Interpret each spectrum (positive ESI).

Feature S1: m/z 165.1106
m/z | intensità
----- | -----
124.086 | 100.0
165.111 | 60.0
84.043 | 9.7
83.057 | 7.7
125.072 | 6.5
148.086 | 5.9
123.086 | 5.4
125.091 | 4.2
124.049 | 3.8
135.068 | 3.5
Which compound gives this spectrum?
By mass alone: 148.086 C8H10N3+, 124.086 C6H10N3+. No formula scored well. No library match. Retention 9.5 min.

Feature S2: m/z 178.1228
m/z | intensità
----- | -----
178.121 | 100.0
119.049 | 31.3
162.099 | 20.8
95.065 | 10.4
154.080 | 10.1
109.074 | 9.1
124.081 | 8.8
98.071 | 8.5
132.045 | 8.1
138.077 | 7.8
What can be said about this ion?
Composition C11H16NO+; not identified further. A better scan would help confirm this. Retention 9.5 min.

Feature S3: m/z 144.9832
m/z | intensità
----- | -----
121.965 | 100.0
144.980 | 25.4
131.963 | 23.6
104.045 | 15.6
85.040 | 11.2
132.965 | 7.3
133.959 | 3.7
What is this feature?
Tentative composition C5H2N2NaS+. A better scan would help confirm this. Much of the strong signal is not assigned to this ion. Retention 9.6 min.

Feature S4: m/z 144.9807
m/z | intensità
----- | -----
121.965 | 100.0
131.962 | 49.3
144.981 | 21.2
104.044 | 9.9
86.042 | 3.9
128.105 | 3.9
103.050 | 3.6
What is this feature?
Composition C2H7ClO3P+; not identified further. A better scan would help confirm this. Much of the strong signal is not assigned to this ion. Retention 9.6 min.

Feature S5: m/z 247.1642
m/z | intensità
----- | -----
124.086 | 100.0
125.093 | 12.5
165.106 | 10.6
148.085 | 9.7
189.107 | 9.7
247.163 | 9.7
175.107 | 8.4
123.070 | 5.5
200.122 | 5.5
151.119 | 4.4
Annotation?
Composition C12H19N6+; not identified further. A better scan would help confirm this. Retention 9.7 min.
Assigned peaks: 124.086 C6H10N3+; 247.163 precursor

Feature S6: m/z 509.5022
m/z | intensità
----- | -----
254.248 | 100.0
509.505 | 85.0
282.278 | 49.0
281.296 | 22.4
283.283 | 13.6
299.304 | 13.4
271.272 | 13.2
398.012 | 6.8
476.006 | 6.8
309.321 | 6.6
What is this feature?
Candidate ion formulas, none certain: C32H65N2O2+, score 0.28. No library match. Retention 9.7 min.

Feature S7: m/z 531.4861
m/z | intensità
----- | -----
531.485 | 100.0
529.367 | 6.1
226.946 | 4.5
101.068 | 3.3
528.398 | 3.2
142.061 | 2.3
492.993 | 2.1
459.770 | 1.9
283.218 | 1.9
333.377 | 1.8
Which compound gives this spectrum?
Tentative composition C32H64N2NaO2+. This ion alone may not settle the call. Retention 9.7 min.

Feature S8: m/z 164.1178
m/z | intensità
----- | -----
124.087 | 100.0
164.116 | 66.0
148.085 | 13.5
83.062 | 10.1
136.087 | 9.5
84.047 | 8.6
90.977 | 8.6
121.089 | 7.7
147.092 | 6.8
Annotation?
Likely formula C9H13N3 ([M+H]+, ion C9H14N3+). A better scan would help confirm this. Retention 9.7 min.
Assigned peaks: 124.087 C6H10N3+ loss of C3H4; 147.092 C9H11N2+ loss of NH3; 148.085 C8H10N3+ loss of CH4; 164.116 precursor

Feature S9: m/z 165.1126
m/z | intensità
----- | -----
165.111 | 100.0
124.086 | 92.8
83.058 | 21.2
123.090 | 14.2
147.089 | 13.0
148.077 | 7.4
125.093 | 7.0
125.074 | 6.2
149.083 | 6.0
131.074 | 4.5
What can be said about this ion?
Tentative composition C8H13N4+. A better scan would help confirm this. Retention 9.8 min.
Assigned peaks: 124.086 C6H10N3+ loss of C2H3N; 165.111 precursor

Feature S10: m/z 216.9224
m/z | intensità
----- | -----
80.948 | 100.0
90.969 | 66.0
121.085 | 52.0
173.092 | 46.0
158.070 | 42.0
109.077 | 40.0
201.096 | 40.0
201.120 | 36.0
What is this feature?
Tentative composition C5H4Cl3O3+. A better scan would help confirm this. Retention 9.8 min.

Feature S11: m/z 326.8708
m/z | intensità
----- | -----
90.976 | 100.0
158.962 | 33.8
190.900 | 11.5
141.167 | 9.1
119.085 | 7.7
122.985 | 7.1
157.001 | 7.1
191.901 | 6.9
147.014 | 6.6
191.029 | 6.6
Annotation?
Reads as inorganic or metal-containing ion. A better scan would help confirm this. Retention 9.9 min.

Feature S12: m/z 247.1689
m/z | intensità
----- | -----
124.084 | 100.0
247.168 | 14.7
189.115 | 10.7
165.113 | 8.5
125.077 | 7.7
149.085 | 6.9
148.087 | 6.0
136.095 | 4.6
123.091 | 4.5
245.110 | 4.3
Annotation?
Tentative composition C16H23O2+. A better scan would help confirm this. Much of the strong signal is not assigned to this ion. Retention 9.9 min.

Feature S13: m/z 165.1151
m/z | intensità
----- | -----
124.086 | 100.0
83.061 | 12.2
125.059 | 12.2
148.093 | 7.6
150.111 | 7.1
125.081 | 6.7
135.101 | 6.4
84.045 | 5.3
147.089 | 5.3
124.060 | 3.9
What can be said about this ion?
No formula scored well. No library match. Retention 9.9 min.

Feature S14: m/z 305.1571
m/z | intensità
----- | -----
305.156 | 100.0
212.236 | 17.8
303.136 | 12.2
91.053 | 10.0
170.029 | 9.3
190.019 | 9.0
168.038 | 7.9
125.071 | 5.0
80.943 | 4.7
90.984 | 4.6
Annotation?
By mass alone: 91.053 C7H7+. No formula scored well. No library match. Retention 9.9 min.

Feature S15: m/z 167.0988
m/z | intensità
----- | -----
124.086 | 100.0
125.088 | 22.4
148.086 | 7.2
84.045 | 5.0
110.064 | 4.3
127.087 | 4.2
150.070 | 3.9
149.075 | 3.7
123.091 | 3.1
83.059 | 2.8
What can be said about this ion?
No formula scored well. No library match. Retention 10.0 min.

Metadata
Organism or sample type: Homo sapiens
MS platform: maXis
Preparation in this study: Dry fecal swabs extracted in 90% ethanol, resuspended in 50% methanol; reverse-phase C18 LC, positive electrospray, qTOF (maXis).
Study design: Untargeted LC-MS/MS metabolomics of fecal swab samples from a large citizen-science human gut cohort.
Material: feces
Extract: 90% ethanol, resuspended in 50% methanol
Data set: AmericanGut3K dataset
MassIVE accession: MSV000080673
